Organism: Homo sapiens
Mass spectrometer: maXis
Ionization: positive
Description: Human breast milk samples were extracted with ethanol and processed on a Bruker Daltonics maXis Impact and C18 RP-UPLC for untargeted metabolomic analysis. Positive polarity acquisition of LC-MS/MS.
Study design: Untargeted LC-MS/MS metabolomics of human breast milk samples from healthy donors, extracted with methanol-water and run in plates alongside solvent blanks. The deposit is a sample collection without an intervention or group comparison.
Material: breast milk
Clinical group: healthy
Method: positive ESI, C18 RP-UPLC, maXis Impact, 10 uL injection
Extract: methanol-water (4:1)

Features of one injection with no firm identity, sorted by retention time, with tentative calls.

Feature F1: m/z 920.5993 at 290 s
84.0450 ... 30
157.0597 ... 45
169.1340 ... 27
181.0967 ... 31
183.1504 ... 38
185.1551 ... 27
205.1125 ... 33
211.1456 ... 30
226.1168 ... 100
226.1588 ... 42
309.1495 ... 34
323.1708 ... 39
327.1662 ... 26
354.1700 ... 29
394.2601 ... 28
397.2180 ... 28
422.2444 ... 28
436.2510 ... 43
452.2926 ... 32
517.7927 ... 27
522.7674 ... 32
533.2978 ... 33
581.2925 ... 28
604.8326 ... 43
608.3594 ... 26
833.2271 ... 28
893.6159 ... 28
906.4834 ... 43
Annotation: Low-mass fragments fit 169.1340 C9H17N2O+, 157.0597 C6H9N2O3+, 84.0450 C4H6NO+.

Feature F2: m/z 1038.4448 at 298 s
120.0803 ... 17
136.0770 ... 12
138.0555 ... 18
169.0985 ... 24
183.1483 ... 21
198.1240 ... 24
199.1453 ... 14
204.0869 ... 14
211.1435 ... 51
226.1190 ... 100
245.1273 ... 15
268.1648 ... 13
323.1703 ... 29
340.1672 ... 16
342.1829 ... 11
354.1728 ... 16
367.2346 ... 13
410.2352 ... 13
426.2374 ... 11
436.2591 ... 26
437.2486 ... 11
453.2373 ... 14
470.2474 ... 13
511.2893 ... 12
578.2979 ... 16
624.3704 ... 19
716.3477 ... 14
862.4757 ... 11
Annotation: Low-mass fragments fit 138.0555 C7H8NO2+, 120.0803 C8H10N+.

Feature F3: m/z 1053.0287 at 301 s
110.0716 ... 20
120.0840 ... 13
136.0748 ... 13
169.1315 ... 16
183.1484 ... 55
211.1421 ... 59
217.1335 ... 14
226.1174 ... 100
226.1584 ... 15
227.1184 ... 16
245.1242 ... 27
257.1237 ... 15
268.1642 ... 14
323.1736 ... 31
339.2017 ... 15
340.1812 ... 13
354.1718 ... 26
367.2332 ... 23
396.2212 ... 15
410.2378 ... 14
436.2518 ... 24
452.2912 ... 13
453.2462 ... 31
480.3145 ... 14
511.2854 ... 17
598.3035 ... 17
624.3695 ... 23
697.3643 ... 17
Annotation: Not annotated.

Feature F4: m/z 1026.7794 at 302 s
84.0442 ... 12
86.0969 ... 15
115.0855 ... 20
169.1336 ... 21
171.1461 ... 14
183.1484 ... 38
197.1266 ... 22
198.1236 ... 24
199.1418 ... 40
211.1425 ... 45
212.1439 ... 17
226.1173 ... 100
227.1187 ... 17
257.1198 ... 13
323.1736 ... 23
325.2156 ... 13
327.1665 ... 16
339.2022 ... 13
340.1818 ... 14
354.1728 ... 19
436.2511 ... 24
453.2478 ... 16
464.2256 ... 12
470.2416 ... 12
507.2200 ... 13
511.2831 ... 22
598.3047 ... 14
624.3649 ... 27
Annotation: Low-mass fragments fit 169.1336 C9H17N2O+, 86.0969 C5H12N+, 84.0442 C4H6NO+.

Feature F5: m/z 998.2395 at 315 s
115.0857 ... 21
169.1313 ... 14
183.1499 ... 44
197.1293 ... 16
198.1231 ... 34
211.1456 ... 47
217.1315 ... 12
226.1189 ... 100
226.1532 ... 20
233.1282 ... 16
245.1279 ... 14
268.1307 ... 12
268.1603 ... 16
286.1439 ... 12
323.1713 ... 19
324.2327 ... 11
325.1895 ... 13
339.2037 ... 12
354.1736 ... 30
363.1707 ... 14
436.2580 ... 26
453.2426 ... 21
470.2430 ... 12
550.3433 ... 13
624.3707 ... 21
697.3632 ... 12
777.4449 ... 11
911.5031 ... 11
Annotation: Low-mass fragments fit 115.0857 C5H11N2O+.
